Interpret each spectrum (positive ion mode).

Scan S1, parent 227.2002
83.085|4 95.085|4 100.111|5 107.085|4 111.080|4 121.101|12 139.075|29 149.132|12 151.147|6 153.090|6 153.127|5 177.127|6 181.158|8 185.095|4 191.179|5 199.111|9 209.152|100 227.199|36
C14H27O2+; most likely C14H26O2 as [M+H]+. No structure assigned. Observed at 518 s.

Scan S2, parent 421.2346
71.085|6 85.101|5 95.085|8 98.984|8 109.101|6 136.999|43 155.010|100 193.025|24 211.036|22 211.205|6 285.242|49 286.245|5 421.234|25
Probably LPG 14:0, C20H41O9P, as [M+H-2H2O]+. Observed at 543 s.
Assigned peaks: 421.234: C20H38O7P+ precursor | 285.242: C17H33O3+ loss of C3H5O4P | 211.205: C14H27O+ | 211.036: C6H12O6P+ | 193.025: C6H10O5P+ | 155.010: C3H8O5P+ | 136.999: C3H6O4P+ | 109.101: C8H13+ | 98.984: H4O4P+ | 95.085: C7H11+ | 85.101: C6H13+ | 71.085: C5H11+

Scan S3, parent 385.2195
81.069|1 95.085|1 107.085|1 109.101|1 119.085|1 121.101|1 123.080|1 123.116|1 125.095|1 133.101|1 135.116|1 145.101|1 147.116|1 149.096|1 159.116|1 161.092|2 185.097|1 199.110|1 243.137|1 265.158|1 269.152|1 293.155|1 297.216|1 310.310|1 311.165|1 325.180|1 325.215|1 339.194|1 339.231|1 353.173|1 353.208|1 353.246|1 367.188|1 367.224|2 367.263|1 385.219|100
Tentative composition C18H34NaO7+. This ion alone may not settle the call. Observed at 562 s.

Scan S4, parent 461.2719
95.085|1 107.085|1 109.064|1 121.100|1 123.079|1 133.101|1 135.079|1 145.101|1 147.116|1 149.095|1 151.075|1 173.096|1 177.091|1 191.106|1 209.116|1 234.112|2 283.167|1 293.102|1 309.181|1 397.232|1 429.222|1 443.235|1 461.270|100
Ion formula C21H42NaO9+; adduct and structure open. Class: Carboxylic acids and derivatives. This ion alone may not settle the call. Observed at 500 s.
Assigned peaks: 461.270: C21H42NaO9+ precursor | 209.116: C12H17O3+ | 191.106: C12H15O2+ | 177.091: C11H13O2+ | 173.096: C12H13O+ | 151.075: C9H11O2+ | 149.095: C10H13O+ | 147.116: C11H15+ | 145.101: C11H13+ | 135.079: C9H11O+ | 133.101: C10H13+ | 123.079: C8H11O+ | 121.100: C9H13+ | 109.064: C7H9O+ | 107.085: C8H11+ | 95.085: C7H11+

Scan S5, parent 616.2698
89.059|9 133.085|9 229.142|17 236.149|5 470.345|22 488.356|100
Fragments with one fitting formula: 133.085 C6H13O3+, 89.059 C4H9O2+. Observed at 488 s.

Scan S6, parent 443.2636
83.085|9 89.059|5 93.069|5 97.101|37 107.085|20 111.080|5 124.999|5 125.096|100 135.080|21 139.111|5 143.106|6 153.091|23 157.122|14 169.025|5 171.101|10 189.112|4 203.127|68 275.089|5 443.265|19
C23H39O8+; most likely C23H38O8 as [M+H]+. No structure assigned. Observed at 541 s.
Assigned peaks: 443.265: C23H39O8+ precursor | 203.127: C10H19O4+ | 189.112: C9H17O4+ | 171.101: C9H15O3+ | 157.122: C9H17O2+ | 153.091: C9H13O2+ | 143.106: C8H15O2+ | 139.111: C9H15O+ | 135.080: C9H11O+ | 125.096: C8H13O+ | 111.080: C7H11O+ | 107.085: C8H11+ | 97.101: C7H13+ | 93.069: C7H9+ | 89.059: C4H9O2+ | 83.085: C6H11+

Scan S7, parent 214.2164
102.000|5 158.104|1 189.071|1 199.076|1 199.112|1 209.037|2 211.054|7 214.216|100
Ion formula C13H28NO+; adduct and structure open. A better scan would help confirm this. Observed at 562 s.

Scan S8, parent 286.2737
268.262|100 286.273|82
A weak lead: SPB 17:1;O2, C17H35NO2, [M+H]+. Observed at 489 s.
Assigned peaks: 286.273: C17H36NO2+ precursor | 268.262: C17H34NO+ loss of H2O

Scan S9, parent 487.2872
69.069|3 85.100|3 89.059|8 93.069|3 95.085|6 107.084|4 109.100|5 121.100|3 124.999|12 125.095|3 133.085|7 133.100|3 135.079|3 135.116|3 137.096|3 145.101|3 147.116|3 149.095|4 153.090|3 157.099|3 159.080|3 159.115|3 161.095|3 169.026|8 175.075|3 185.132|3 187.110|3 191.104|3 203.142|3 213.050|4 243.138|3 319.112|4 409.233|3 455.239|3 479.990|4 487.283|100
Fragments with one fitting formula: 149.095 C10H13O+, 145.101 C11H13+, 137.096 C9H13O+, 135.116 C10H15+, 135.079 C9H11O+, 133.100 C10H13+, 133.085 C6H13O3+, 121.100 C9H13+, 109.100 C8H13+, 95.085 C7H11+, 93.069 C7H9+, 89.059 C4H9O2+, 85.100 C6H13+, 69.069 C5H9+. Observed at 540 s.

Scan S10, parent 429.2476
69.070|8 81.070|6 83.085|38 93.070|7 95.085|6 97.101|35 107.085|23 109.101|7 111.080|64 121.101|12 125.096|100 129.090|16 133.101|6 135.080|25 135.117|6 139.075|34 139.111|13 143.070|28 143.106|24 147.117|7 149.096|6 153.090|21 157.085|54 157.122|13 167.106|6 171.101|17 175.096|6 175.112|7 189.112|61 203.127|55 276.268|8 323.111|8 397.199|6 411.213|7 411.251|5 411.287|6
Ranked ion formulas (unconfirmed): C22H37O8+ 0.81. If C22H37O8+: main product ions: 203.127 C10H19O4+, 189.112 C9H17O4+, 175.112 C12H15O+, 175.096 C8H15O4+, 171.101 C9H15O3+, 167.106 C10H15O2+, 157.122 C9H17O2+, 157.085 C8H13O3+, 153.090 C9H13O2+, 149.096 C10H13O+, 147.117 C11H15+, 143.106 C8H15O2+, 143.070 C7H11O3+, 139.111 C9H15O+, 139.075 C8H11O2+, 135.117 C10H15+, 135.080 C9H11O+, 133.101 C10H13+, 129.090 C7H13O2+, 125.096 C8H13O+, 121.101 C9H13+, 111.080 C7H11O+, 109.101 C8H13+, 107.085 C8H11+, 97.101 C7H13+, 95.085 C7H11+, 93.070 C7H9+, 83.085 C6H11+, 81.070 C6H9+, 69.070 C5H9+. Observed at 528 s.

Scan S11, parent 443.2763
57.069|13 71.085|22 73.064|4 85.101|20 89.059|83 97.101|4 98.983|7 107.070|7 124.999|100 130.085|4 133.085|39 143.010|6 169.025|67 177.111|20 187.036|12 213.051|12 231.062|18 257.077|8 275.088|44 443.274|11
[M+H]+ of C20H43O8P; a weak lead is CCCCCCCCCCCCOCCOCCOCCOCCOP(=O)(O)O or something close to it. Class: Organic phosphoric acids and derivatives. Observed at 570 s.
Ranked candidates for C20H43O8P [M+H]+: CCCCCCCCCCCCOCCOCCOCCOCCOP(=O)(O)O: 65% | not listed: 35%
Assigned peaks: 443.274: C20H44O8P+ precursor | 275.088: C8H20O8P+ loss of C12H24 | 257.077: C8H18O7P+ loss of C12H26O | 231.062: C6H16O7P+ | 213.051: C6H14O6P+ | 187.036: C4H12O6P+ | 177.111: C8H17O4+ | 169.025: C4H10O5P+ | 143.010: C2H8O5P+ | 133.085: C6H13O3+ | 124.999: C2H6O4P+ | 107.070: C4H11O3+ | 98.983: H4O4P+ | 97.101: C7H13+ | 89.059: C4H9O2+ | 85.101: C6H13+ | 73.064: C4H9O+ | 71.085: C5H11+ | 57.069: C4H9+

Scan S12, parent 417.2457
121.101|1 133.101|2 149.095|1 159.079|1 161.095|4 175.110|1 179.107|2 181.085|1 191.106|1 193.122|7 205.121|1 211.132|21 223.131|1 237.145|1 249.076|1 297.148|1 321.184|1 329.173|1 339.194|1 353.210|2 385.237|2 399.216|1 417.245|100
Fragments with one fitting formula: 133.101 C10H13+, 121.101 C9H13+. Ranked ion formulas (unconfirmed): C25H37O3S+ 0.10. Observed at 500 s.

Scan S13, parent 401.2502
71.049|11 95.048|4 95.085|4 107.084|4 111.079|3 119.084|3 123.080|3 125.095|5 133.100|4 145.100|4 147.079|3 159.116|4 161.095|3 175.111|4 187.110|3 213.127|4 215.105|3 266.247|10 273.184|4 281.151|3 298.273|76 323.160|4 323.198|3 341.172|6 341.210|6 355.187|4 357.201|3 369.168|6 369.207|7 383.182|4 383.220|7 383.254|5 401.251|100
Fragments with one fitting formula: 145.100 C11H13+, 133.100 C10H13+, 125.095 C8H13O+, 71.049 C4H7O+. Observed at 522 s.

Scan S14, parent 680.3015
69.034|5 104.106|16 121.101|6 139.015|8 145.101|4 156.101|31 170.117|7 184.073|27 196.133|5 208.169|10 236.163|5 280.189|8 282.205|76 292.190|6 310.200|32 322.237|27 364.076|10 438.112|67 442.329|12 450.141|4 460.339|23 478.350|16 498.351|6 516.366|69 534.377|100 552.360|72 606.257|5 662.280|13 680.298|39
Fragments with one fitting formula: 170.117 C9H16NO2+, 156.101 C8H14NO2+, 121.101 C9H13+, 104.106 C5H14NO+. Observed at 486 s.

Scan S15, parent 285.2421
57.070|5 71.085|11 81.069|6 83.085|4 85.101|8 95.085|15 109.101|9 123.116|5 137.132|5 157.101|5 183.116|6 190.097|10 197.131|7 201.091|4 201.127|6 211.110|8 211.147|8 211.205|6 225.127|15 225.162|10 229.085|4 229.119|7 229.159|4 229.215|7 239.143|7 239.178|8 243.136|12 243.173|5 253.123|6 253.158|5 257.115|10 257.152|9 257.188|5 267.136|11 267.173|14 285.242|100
Ion formula C17H33O3+; adduct and structure open. A better scan would help confirm this. Observed at 540 s.

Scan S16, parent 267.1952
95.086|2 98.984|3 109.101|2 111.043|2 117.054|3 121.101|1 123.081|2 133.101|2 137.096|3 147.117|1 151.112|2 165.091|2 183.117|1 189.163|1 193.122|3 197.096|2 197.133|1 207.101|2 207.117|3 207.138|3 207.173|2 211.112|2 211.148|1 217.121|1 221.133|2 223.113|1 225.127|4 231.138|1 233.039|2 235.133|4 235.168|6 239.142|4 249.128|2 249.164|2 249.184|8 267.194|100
C16H27O3+; most likely C16H26O3 as [M+H]+. No structure assigned. Observed at 554 s.

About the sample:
Source given for the study: environmental samples
Acquired on: LTQ Orbitrap Elite
Method: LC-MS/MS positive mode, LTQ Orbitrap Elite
Material: seawater or river water
Latitude and longitude as deposited: 32.58 N, 117.14 W
Extract: PPL solid-phase extraction
Site: Imperial Beach
Setting: pier ocean water
Title: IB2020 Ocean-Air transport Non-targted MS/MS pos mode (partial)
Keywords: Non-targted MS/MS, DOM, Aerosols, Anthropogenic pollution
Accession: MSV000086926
